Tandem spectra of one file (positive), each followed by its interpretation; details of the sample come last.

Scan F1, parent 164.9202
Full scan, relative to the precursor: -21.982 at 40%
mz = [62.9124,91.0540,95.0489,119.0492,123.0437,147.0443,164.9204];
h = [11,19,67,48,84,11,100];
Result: No confident match or formula. RT = 8.5 min CE 50.

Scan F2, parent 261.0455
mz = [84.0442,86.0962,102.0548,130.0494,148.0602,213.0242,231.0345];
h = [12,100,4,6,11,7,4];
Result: Tentative formulas, best first: C9H14N2O3PS+ (score 0.67, explains 83%). The first would be C9H13N2O3PS as [M+H]+. The spectrum may be mixed. RT = 8.5 min CE 50.

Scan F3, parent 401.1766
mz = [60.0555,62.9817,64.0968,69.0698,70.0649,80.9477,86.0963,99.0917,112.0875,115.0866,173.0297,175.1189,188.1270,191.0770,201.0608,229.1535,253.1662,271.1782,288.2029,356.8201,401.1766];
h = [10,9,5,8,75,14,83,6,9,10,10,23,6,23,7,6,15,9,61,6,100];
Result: By mass alone: 115.0866 C5H11N2O+, 99.0917 C5H11N2+, 86.0963 C5H12N+, 70.0649 C4H8N+, 69.0698 C5H9+. The spectrum may be mixed. RT = 8.5 min CE 50.

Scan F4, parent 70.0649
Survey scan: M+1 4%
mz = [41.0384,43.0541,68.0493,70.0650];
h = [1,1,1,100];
assignment = ["C3H5+ loss of CH3N","C3H7+ loss of HCN","","C4H8N+ (precursor)"]
Result: Ion formula C4H8N+; adduct and structure open. RT = 8.5 min CE 50.

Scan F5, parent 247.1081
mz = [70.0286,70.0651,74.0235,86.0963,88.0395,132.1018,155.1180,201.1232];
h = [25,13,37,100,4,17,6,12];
assignment = ["C3H4NO+","C4H8N+","C2H4NO2+","C5H12N+","C3H6NO2+","C6H14NO2+","C8H15N2O+ loss of H5NaO2S",""]
Result: Ion C8H20N2NaO3S+, likely [M+Na]+ of C8H20N2O3S; structure open. Class: Organic sulfonic acids and derivatives. A better scan would help confirm this. The spectrum may be mixed. RT = 8.5 min CE 50.
Ranked candidates for C8H20N2O3S [M+Na]+: 0.26 3-[3-aminopropyl(dimethyl)azaniumyl]propane-1-sulfonate, C[N+](C)(CCCN)CCCS(=O)(=O)[O-]; 0.74 not listed

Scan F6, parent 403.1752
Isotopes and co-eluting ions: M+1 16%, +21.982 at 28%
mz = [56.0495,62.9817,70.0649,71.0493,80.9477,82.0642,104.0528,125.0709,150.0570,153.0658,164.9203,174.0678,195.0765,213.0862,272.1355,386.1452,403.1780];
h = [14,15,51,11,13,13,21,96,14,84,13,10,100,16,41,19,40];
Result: By mass alone: 153.0658 C7H9N2O2+, 125.0709 C6H9N2O+, 71.0493 C4H7O+, 70.0649 C4H8N+, 56.0495 C3H6N+. Tentative formulas, best first: C23H23N4O3+ (score 0.46, explains 55%); C15H27N6O5S+ (score 0.46, explains 77%). RT = 8.5 min CE 50.

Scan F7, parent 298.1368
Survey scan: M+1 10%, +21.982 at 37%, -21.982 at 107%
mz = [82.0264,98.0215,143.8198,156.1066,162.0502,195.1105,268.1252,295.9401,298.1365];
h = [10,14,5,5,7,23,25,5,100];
assignment = ["C2H5NNaO+","C2H5NNaO2+","","","C4H8N3O4+","C8H16N2NaO2+","","","C11H21N3NaO5+ (precursor)"]
Result: Ion C11H21N3NaO5+, likely [M+Na]+ of C11H21N3O5; structure open. RT = 8.5 min CE 50.
Ranked candidates for C11H21N3O5 [M+Na]+: 0.08 Ser-Ile-Gly, CCC(C)C(NC(=O)C(N)CO)C(=O)NCC(=O)O; 0.04 Ser-Leu-Gly, CC(C)CC(NC(=O)C(N)CO)C(=O)NCC(=O)O; 0.88 not listed

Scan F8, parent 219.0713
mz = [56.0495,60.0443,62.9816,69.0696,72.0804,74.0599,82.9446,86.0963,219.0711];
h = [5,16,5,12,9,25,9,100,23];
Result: By mass alone: 60.0443 C2H6NO+. The spectrum may be mixed. RT = 8.5 min CE 50.

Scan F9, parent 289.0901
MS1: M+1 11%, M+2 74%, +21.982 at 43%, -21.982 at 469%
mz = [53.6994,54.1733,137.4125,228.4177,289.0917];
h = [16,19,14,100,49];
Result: Ion formula C11H14N4NaO4+; adduct and structure open. Another ion of the same compound would help confirm this. Some main peaks are unassigned, so the spectrum may be mixed. RT = 8.5 min CE 50.

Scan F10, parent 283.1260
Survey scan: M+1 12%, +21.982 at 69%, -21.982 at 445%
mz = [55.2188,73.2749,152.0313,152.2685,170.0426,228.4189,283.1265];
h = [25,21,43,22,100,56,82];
assignment = ["","","C5H7NNaO3+","","C5H9NNaO4+","","C11H20N2NaO5+ (precursor)"]
Result: Best ion formula, uncertain: C11H20N2NaO5+. Class: Carboxylic acids and derivatives. RT = 8.5 min CE 50.

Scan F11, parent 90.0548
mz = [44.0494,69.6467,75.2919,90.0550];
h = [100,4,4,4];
assignment = ["C2H6N+ loss of CH2O2","","","C3H8NO2+ (precursor)"]
Result: Ion C3H8NO2+, likely [M+H]+ of C3H7NO2; structure open. A better scan would help confirm this. RT = 8.5 min CE 50.
Ranked candidates for C3H7NO2 [M+H]+: 0.31 Alanine, CC(N)C(=O)O; 0.03 Sarcosine, CNCC(=O)O; 0.66 not listed

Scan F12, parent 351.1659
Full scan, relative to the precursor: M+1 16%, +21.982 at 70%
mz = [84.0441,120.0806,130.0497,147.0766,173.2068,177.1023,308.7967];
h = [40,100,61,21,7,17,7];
assignment = ["C4H6NO+","C8H10N+","C5H8NO3+","C5H11N2O3+","","C10H13N2O+",""]
Result: Likely Gly-Phe-Gln, NCC(=O)NC(Cc1ccccc1)C(=O)NC(CCC(N)=O)C(=O)O or a close isomer (C16H22N4O5, [M+H]+). Class: Carboxylic acids and derivatives. RT = 8.5 min CE 50.
Ranked candidates for C16H22N4O5 [M+H]+: 0.73 Gly-Phe-Gln, NCC(=O)NC(Cc1ccccc1)C(=O)NC(CCC(N)=O)C(=O)O; 0.27 not listed

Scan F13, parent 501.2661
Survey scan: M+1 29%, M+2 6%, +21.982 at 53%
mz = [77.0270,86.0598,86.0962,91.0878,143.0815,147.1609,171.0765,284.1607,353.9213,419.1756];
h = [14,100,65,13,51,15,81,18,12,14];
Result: By mass alone: 171.0765 C7H11N2O3+, 143.0815 C6H11N2O2+, 86.0962 C5H12N+, 86.0598 C4H8NO+. RT = 8.5 min CE 50.

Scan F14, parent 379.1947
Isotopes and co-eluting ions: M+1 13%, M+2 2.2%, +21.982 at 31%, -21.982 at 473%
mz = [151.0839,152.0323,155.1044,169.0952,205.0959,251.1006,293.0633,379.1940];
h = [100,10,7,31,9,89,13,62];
assignment = ["C6H12N2NaO+","C5H7NNaO3+","C7H16NaO2+","C6H14N2NaO2+","","C10H16N2NaO4+","","C16H28N4NaO5+ (precursor)"]
Result: Best ion formula, uncertain: C16H28N4NaO5+. RT = 8.6 min CE 50.
Ranked candidates for C16H28N4O5 [M+Na]+: 0.21 PyroGlu-Val-Lys, CC(C)C(NC(=O)C1CCC(=O)N1)C(=O)NC(CCCCN)C(=O)O; 0.79 not listed

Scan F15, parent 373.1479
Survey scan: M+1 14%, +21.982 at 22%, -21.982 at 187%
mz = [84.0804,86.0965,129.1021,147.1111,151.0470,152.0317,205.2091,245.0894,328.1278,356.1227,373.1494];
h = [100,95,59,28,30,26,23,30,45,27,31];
assignment = ["C5H10N+","C5H12N+","C6H13N2O+","","","C5H7NNaO3+","","C11H14N2NaO3+","","","C16H22N4NaO5+ (precursor)"]
Result: Best ion formula, uncertain: C16H22N4NaO5+. RT = 8.6 min CE 50.

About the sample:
Species: Escherichia coli
MS platform: Thermo Orbitrap Exploris 240
Treatment: untreated growth control
Strain: clinical isolate
Material: culture supernatant
Time: 4 h
Data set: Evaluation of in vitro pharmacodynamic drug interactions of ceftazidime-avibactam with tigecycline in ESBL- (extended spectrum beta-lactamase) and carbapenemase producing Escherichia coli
